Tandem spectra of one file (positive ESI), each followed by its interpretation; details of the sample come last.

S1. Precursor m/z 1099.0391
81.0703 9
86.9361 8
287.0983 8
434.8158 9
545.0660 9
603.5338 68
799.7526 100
Tentative composition C71H136NO6+.
Peak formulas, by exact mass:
81.0703: C6H9+
799.7526: C53H99O4+

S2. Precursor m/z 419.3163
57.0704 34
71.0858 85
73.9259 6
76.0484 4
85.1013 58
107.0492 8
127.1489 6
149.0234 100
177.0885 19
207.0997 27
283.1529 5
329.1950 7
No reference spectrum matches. Ranked ion formulas (unconfirmed): C26H43O4+ (67% of fragment height). The first would be C26H42O4 as [M+H]+. Assuming C26H43O4+: main product ions: 149.0234 C8H5O3+, 127.1489 C9H19+, 107.0492 C7H7O+, 85.1013 C6H13+, 71.0858 C5H11+, 57.0704 C4H9+.

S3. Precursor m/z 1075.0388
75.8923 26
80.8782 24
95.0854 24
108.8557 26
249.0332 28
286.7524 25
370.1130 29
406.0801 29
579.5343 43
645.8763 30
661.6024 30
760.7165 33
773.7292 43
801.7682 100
Ion formula C69H136NO6+; adduct and structure open.

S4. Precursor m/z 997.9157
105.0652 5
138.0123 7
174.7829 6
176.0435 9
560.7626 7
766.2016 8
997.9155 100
Ion formula C63H122NaO6+; adduct and structure open. This ion alone may not settle the call.

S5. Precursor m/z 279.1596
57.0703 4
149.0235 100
[M+H]+ of C16H22O4; a weak lead is Dibutyl phthalate, CCCCOC(=O)c1ccccc1C(=O)OCCCC or something close to it. Likely class: Benzene and substituted derivatives.
Peak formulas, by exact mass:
149.0235: C8H5O3+
Ranked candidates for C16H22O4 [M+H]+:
0.67 Dibutyl phthalate, CCCCOC(=O)c1ccccc1C(=O)OCCCC
0.09 Diisobutyl phthalate, CC(C)COC(=O)c1ccccc1C(=O)OCC(C)C
0.24 none of these

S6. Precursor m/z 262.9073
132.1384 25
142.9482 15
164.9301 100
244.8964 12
Likely inorganic or metal-containing ion.

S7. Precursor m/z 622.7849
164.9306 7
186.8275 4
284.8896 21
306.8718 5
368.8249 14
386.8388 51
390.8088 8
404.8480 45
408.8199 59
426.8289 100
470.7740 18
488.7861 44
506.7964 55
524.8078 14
Likely inorganic or metal-containing ion.

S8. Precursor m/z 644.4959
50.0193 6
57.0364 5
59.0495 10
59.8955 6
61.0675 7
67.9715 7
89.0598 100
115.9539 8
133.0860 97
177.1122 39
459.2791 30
Ion C32H70NO11+, likely [M+NH4]+ of C32H66O11; structure open. Likely class: Organooxygen compounds.
Peak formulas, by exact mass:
59.0495: C3H7O+
89.0598: C4H9O2+
133.0860: C6H13O3+
177.1122: C8H17O4+
459.2791: C20H43O11+
Ranked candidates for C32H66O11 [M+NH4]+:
0.37 CCCCCCCCCCCCOCCOCCOCCOCCOCCOCCOCCOCCOCCOCCO
0.06 CC(C)CC(C)CC(CC(C)C)OCCOCCOCCOCCOCCOCCOCCOCCOCCOCCO
0.04 CCCCCCCCCCC(C)OCCOCCOCCOCCOCCOCCOCCOCCOCCOCCO (in silico)
0.53 none of these

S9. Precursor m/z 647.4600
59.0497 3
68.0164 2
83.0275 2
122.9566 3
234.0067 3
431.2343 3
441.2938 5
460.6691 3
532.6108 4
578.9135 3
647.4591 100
[M+H]+ of C42H63O3P; best candidate, uncertain: Irgafos 168, CC(C)(C)c1ccc(OP(Oc2ccc(C(C)(C)C)cc2C(C)(C)C)Oc2ccc(C(C)(C)C)cc2C(C)(C)C)c(C(C)(C)C)c1.

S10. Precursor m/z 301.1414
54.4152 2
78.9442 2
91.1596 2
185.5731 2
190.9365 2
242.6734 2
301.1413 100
Ion formula C16H22NaO4+; adduct and structure open. This ion alone may not settle the call.

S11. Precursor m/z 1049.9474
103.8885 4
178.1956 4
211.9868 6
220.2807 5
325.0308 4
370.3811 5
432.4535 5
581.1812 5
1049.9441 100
Ion formula C67H126NaO6+; adduct and structure open. This ion alone may not settle the call.

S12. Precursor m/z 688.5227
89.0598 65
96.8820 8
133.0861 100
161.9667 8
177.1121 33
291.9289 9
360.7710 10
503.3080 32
Ion C34H74NO12+, likely [M+NH4]+ of C34H70O12; structure open. Likely class: Organooxygen compounds.
Peak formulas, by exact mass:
89.0598: C4H9O2+
133.0861: C6H13O3+
161.9667: C3NO7+
177.1121: C8H17O4+
503.3080: C22H47O12+
Ranked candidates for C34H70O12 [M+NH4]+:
0.36 CCCCCCCCCCCCOCCOCCOCCOCCOCCOCCOCCOCCOCCOCCOCCO
0.04 CCCCCCCCCCC(C)OCCOCCOCCOCCOCCOCCOCCOCCOCCOCCOCCO (in silico)
0.60 none of these

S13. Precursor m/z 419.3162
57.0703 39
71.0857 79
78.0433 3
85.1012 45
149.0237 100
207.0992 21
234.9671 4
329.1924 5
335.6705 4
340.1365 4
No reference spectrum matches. Ranked ion formulas (unconfirmed): C26H43O4+ (69% of fragment height). The first would be C26H42O4 as [M+H]+. Assuming C26H43O4+: peaks explained: 149.0237 C8H5O3+, 85.1012 C6H13+, 71.0857 C5H11+, 57.0703 C4H9+.

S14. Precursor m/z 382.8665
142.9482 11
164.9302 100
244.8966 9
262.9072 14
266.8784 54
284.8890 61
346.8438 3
Likely inorganic or metal-containing ion.

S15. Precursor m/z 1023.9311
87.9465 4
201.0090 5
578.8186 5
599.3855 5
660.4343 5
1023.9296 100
Ion formula C65H124NaO6+; adduct and structure open. This ion alone may not settle the call.

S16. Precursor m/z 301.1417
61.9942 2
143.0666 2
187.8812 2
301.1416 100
Ion formula C16H22NaO4+; adduct and structure open. This ion alone may not settle the call.

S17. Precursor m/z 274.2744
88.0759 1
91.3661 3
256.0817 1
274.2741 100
Ion formula C16H36NO2+; adduct and structure open. This scan alone may not settle the call.

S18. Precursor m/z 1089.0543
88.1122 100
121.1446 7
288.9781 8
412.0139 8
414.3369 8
Tentative composition C70H138NO6+.
Peak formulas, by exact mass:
414.3369: C27H44NO2+

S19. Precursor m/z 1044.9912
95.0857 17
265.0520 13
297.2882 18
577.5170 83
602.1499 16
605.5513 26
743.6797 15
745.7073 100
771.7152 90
Tentative composition C67H130NO6+.

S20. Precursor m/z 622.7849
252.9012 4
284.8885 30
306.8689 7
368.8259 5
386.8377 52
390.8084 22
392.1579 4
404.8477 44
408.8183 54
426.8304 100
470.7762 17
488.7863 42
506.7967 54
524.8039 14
Likely inorganic or metal-containing ion.

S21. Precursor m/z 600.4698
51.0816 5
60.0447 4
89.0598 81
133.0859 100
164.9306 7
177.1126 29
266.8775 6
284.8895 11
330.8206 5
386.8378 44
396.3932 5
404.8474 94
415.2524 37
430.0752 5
Likely Polidocanol, CCCCCCCCCCCCOCCOCCOCCOCCOCCOCCOCCOCCOCCO or a close isomer (C30H62O10, [M+NH4]+). Likely class: Organooxygen compounds.
Peak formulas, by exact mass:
89.0598: C4H9O2+
133.0859: C6H13O3+
177.1126: C8H17O4+
415.2524: C18H39O10+
Ranked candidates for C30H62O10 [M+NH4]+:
0.88 Polidocanol, CCCCCCCCCCCCOCCOCCOCCOCCOCCOCCOCCOCCOCCO
0.12 none of these

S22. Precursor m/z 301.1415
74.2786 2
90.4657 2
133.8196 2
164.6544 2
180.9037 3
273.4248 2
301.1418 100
Ion formula C16H22NaO4+; adduct and structure open. This ion alone may not settle the call.

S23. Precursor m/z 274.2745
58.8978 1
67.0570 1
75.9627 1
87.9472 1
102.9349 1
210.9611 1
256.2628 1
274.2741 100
Ion formula C16H36NO2+; adduct and structure open.

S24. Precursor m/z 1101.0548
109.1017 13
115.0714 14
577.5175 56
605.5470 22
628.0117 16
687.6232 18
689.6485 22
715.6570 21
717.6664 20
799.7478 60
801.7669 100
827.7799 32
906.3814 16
Tentative composition C71H138NO6+.

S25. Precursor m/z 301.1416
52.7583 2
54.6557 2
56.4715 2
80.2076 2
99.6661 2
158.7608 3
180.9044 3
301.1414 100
Ion formula C16H22NaO4+; adduct and structure open. This ion alone may not settle the call.

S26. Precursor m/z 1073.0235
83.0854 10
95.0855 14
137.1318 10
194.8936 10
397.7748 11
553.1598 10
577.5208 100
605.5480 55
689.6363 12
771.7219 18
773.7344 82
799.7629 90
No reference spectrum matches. Formula: undetermined. Small ions: 95.0855 C7H11+, 83.0854 C6H11+.

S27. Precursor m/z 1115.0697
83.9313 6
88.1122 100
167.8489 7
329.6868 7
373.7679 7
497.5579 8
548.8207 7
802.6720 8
Tentative composition C72H140NO6+.

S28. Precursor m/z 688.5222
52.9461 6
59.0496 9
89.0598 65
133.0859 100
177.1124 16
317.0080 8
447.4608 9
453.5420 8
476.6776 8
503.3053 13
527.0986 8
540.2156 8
Ion C34H74NO12+, likely [M+NH4]+ of C34H70O12; structure open. Likely class: Organooxygen compounds.
Peak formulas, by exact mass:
59.0496: C3H7O+
89.0598: C4H9O2+
133.0859: C6H13O3+
177.1124: C8H17O4+
503.3053: C22H47O12+
Ranked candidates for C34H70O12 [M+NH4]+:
0.36 CCCCCCCCCCCCOCCOCCOCCOCCOCCOCCOCCOCCOCCOCCOCCO
0.04 CCCCCCCCCCC(C)OCCOCCOCCOCCOCCOCCOCCOCCOCCOCCOCCO (in silico)
0.60 none of these

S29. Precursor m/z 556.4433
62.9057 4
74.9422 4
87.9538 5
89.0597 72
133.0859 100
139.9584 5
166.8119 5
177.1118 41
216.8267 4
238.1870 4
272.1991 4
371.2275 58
Likely Octaethylene glycol monododecyl ether, CCCCCCCCCCCCOCCOCCOCCOCCOCCOCCOCCOCCO or a close isomer (C28H58O9, [M+NH4]+). Likely class: Organooxygen compounds.
Peak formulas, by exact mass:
89.0597: C4H9O2+
133.0859: C6H13O3+
177.1118: C8H17O4+
371.2275: C16H35O9+
Ranked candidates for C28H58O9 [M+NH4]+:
0.75 Octaethylene glycol monododecyl ether, CCCCCCCCCCCCOCCOCCOCCOCCOCCOCCOCCOCCO
0.25 none of these

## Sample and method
Organism: Homo sapiens
Acquired on: Thermo Q Exactive Orbitrap
Preparation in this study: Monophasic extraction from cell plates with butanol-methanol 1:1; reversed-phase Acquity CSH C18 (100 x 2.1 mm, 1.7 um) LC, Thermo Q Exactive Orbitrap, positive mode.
This injection: extract: butanol-methanol 1:1; strain: 22Rv1; genotype: THEM6 knockout 1 (CRISPR); material: prostate cancer cells; chromatography: Reversed phase; Acquity CSH C18 (100 x 2.1mm, 1.7um)
Data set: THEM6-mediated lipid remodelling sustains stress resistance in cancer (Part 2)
